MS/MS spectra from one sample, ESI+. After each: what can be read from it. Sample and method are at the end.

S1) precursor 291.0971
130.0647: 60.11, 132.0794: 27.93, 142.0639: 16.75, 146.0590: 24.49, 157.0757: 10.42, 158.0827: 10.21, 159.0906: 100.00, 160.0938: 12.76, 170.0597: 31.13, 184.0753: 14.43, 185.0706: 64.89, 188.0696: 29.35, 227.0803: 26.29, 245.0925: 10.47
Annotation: [M+H]+ of C14H14N2O5; best candidate, uncertain: Malonyltryptophan, O=C(O)CC(=O)NC(Cc1c[nH]c2ccccc12)C(=O)O. tR 3.6 min.
Structure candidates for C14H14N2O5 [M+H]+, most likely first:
0.67 Malonyltryptophan, O=C(O)CC(=O)NC(Cc1c[nH]c2ccccc12)C(=O)O
0.33 not listed
Peak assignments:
130.0647: C9H8N+ (C5H7NO5 lost)
132.0794: C9H10N+ (C5H5NO5 lost)
142.0639: C10H8N+ (C4H7NO5 lost)
146.0590: C9H8NO+ (C5H7NO4 lost)
157.0757: C10H9N2+ (C4H6O5 lost)
159.0906: C10H11N2+ (C4H4O5 lost)
170.0597: C11H8NO+ (C3H7NO4 lost)
184.0753: C12H10NO+ (C2H5NO4 lost)
185.0706: C11H9N2O+ (C3H6O4 lost)
188.0696: C11H10NO2+ (C3H5NO3 lost)
227.0803: C13H11N2O2+ (CH2O2 + H2O lost)
245.0925: C13H13N2O3+ (CH2O2 lost)

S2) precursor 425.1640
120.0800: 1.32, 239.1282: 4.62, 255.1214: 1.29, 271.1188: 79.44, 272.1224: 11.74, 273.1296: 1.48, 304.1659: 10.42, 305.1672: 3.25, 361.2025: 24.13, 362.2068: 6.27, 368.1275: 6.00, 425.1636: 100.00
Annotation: Formula candidates: C22H25N4O3S+ (92% of fragment height). tR 3.2 min.

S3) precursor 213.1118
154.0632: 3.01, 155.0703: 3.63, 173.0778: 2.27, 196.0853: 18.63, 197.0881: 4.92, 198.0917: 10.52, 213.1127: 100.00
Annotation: Likely formula C12H12N4 ([M+H]+, ion C12H13N4+). A better scan would help confirm this. tR 3.0 min.
Structure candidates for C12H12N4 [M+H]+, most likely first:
0.31 CN1c2ccccc2CNc2cncnc21
0.69 not listed
Peak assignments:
154.0632: C11H8N+ (CH5N3 lost)
196.0853: C12H10N3+ (NH3 lost)
213.1127: C12H13N4+ (precursor)

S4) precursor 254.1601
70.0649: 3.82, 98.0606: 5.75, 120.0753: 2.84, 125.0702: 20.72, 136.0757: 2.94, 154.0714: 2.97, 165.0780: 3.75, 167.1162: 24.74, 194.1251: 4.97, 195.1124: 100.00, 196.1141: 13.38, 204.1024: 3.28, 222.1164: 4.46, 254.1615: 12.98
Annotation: [M+H]+ of C11H19N5O2; a weak lead is Verpacamide A, NC(N)=NCCCC1NC(=O)C2CCCN2C1=O or something close to it. tR 0.4 min.
Structure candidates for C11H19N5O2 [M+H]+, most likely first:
0.68 Verpacamide A, NC(N)=NCCCC1NC(=O)C2CCCN2C1=O
0.32 not listed
Peak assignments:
98.0606: C5H8NO+ (C6H12N4O lost)
125.0702: C6H9N2O+ (C5H11N3O lost)
167.1162: C9H15N2O+ (C2H5N3O lost)
195.1124: C10H15N2O2+ (CH5N3 lost)
254.1615: C11H20N5O2+ (precursor)

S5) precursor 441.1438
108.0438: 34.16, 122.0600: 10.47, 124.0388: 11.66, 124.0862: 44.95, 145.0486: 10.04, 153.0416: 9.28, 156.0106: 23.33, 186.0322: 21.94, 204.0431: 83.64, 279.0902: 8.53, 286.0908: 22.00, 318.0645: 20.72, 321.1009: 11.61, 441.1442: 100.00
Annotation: [M+H]+ of C18H24N4O7S, probably Cc1cc(C)nc(NS(=O)(=O)c2ccc(NC3OC(CO)C(O)C(O)C3O)cc2)n1. tR 1.1 min.
Structure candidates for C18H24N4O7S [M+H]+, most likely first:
0.75 Cc1cc(C)nc(NS(=O)(=O)c2ccc(NC3OC(CO)C(O)C(O)C3O)cc2)n1
0.25 not listed
Peak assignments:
108.0438: C6H6NO+
122.0600: C7H8NO+
124.0388: C6H6NO2+
124.0862: C6H10N3+ (piece *Nc1nc(C)cc(C)n1)
145.0486: C6H9O4+
156.0106: C6H6NO2S+
279.0902: C12H15N4O2S+ (piece *Nc1ccc(S(=O)(=O)Nc2nc(C)cc(C)n2)cc1)
318.0645: C12H16NO7S+ (piece *S(=O)(=O)c1ccc(NC2OC(CO)C(O)C(O)C2O)cc1)
441.1442: C18H25N4O7S+ (precursor)

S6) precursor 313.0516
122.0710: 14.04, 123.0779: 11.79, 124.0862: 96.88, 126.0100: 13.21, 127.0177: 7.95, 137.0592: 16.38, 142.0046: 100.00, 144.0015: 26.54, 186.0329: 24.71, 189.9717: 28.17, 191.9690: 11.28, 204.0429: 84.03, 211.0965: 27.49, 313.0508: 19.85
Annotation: [M+H]+ of C12H13ClN4O2S; best candidate, uncertain: Cc1cc(C)nc(NS(=O)(=O)c2ccc(N)c(Cl)c2)n1. tR 4.2 min.
Structure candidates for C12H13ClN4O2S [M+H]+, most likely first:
0.65 Cc1cc(C)nc(NS(=O)(=O)c2ccc(N)c(Cl)c2)n1
0.05 Cc1cc(C)nc(NS(=O)(=O)c2ccc(N)cc2Cl)n1
0.30 not listed
Peak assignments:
122.0710: C6H8N3+ (C6H6ClNO2S lost)
124.0862: C6H10N3+ (C6H4ClNO2S lost)
142.0046: C6H5ClNO+ (C6H9N3OS lost)
186.0329: C6H8N3O2S+ (C6H6ClN lost)
189.9717: C6H5ClNO2S+ (C6H9N3 lost)
211.0965: C12H11N4+ (H3ClO2S lost)
313.0508: C12H14ClN4O2S+ (precursor)

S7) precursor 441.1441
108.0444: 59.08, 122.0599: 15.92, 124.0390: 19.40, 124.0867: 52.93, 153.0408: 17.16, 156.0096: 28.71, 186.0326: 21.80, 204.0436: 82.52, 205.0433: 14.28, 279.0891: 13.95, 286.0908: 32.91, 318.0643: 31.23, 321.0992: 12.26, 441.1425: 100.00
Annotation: [M+H]+ of C18H24N4O7S, probably Cc1cc(C)nc(NS(=O)(=O)c2ccc(NC3OC(CO)C(O)C(O)C3O)cc2)n1. tR 1.0 min.
Structure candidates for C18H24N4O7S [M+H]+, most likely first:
0.75 Cc1cc(C)nc(NS(=O)(=O)c2ccc(NC3OC(CO)C(O)C(O)C3O)cc2)n1
0.25 not listed
Peak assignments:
108.0444: C6H6NO+
122.0599: C7H8NO+
124.0390: C6H6NO2+
124.0867: C6H10N3+ (piece *Nc1nc(C)cc(C)n1)
153.0408: C5H5N4O2+
156.0096: C6H6NO2S+
279.0891: C12H15N4O2S+ (piece *Nc1ccc(S(=O)(=O)Nc2nc(C)cc(C)n2)cc1)
318.0643: C12H16NO7S+ (piece *S(=O)(=O)c1ccc(NC2OC(CO)C(O)C(O)C2O)cc1)
441.1425: C18H25N4O7S+ (precursor)

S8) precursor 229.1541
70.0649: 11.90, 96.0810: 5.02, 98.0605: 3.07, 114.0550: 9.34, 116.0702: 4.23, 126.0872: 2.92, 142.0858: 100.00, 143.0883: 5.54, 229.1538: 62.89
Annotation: [M]+ of C11H21N2O3; best candidate, uncertain: Tmap, CC(C(=O)N1CCCC1C(=O)[O-])[N+](C)(C)C. tR 0.4 min.
Structure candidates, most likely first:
0.68 Tmap, CC(C(=O)N1CCCC1C(=O)[O-])[N+](C)(C)C as [M]+
0.03 C[N+](C)(C)CCC(=O)N1CCCC1C(=O)O as [M]+ (in silico)
0.29 not listed
Peak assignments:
70.0649: C4H8N+ (C7H13NO3 lost)
96.0810: C6H10N+ (C5H11NO3 lost)
114.0550: C5H8NO2+ (C6H13NO lost)
116.0702: C5H10NO2+ (C6H11NO lost)
142.0858: C7H12NO2+ (C4H9NO lost)
229.1538: C11H21N2O3+ (precursor)

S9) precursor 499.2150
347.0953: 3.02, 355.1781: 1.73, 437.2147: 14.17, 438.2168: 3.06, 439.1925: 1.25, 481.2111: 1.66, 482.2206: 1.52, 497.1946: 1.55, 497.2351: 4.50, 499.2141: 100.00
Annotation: Likely formula C22H36O11 ([M+Na]+, ion C22H36NaO11+). A better scan would help confirm this. tR 3.9 min.
Structure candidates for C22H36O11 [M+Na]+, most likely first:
0.15 CC(O)(CC(=O)O)CC(=O)OCC1OC(OC2CC3C(O)CC2(C)C3(C)C)C(O)C(O)C1O
0.85 not listed
Peak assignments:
437.2147: C21H34NaO8+ (CH2O3 lost)
439.1925: C20H32NaO9+ (C2H4O2 lost)
499.2141: C22H36NaO11+ (precursor)

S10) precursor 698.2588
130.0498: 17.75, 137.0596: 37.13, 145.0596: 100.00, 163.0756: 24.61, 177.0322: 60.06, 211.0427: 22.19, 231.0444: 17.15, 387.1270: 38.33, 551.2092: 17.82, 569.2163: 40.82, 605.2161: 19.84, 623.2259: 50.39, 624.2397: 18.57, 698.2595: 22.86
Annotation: Formula candidates: C27H44N3O18+ (96% of fragment height). Losses from the precursor: C2H5NO2 to 623.2259, C5H7NO3 to 569.2163. tR 3.8 min.

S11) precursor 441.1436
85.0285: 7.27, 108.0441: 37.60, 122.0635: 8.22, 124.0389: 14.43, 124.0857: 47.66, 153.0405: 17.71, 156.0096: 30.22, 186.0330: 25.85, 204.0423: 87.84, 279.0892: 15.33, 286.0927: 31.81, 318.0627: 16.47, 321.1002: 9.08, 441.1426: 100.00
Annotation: [M+H]+ of C18H24N4O7S, probably Cc1cc(C)nc(NS(=O)(=O)c2ccc(NC3OC(CO)C(O)C(O)C3O)cc2)n1. tR 1.0 min.
Structure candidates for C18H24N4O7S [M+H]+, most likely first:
0.75 Cc1cc(C)nc(NS(=O)(=O)c2ccc(NC3OC(CO)C(O)C(O)C3O)cc2)n1
0.25 not listed
Peak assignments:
85.0285: C4H5O2+
108.0441: C6H6NO+
122.0635: C4H12NOS+
124.0389: C6H6NO2+
124.0857: C6H10N3+ (piece *Nc1nc(C)cc(C)n1)
153.0405: C5H5N4O2+
156.0096: C6H6NO2S+
279.0892: C12H15N4O2S+ (piece *Nc1ccc(S(=O)(=O)Nc2nc(C)cc(C)n2)cc1)
318.0627: C12H16NO7S+ (piece *S(=O)(=O)c1ccc(NC2OC(CO)C(O)C(O)C2O)cc1)
441.1426: C18H25N4O7S+ (precursor)

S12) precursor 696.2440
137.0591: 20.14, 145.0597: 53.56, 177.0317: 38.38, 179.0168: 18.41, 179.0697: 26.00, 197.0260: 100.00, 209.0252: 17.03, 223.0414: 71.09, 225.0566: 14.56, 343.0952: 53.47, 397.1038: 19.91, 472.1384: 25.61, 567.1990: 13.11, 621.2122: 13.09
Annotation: Losses from the precursor: C2H5NO2 to 621.2122, C5H7NO3 to 567.1990. tR 4.1 min.

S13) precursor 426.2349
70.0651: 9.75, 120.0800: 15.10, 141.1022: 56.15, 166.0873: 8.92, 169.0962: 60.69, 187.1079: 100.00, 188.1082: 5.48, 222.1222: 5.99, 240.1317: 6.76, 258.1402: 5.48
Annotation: Tentative composition C19H32N5O6+. tR 0.5 min.
Peak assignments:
70.0651: C4H8N+
120.0800: C8H10N+
141.1022: C7H13N2O+
169.0962: C8H13N2O2+
187.1079: C8H15N2O3+
222.1222: C11H16N3O2+
240.1317: C11H18N3O3+ (C8H14N2O3 lost)
258.1402: C6H20N5O6+ (C13H12 lost)

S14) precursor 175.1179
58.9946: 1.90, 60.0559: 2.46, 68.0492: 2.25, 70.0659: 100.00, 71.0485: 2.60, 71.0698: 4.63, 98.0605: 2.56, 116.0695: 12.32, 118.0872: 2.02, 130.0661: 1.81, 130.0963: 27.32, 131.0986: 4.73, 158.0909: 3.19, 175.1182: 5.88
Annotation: [M+H]+ of C6H14N4O2, probably Arginine, NC(N)=NCCCC(N)C(=O)O. tR 0.3 min.
Structure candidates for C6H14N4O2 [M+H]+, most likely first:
0.84 Arginine, NC(N)=NCCCC(N)C(=O)O
0.16 not listed
Peak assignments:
70.0659: C4H8N+ (C2H7N3O2 lost)
116.0695: C5H10NO2+ (piece *CCCC(N)C(=O)O)
130.0963: C5H12N3O+ (CH3NO lost)
175.1182: C6H15N4O2+ (precursor)

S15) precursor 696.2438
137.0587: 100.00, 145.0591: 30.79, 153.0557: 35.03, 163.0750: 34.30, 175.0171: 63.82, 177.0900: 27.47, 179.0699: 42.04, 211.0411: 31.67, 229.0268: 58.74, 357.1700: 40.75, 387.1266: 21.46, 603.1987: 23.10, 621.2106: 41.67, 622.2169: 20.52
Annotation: Losses from the precursor: C2H5NO2 to 621.2106. Low-mass fragments fit 145.0591 C5H9N2O3+. tR 3.6 min.

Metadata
Source given for the study: food metagenome
Mass spectrometer: maXis
Extract: ethanol
Material: food and beverage
Method: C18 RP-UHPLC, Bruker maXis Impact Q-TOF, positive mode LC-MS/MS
Dataset: Global Foodomics dataset 3500
Tags: food
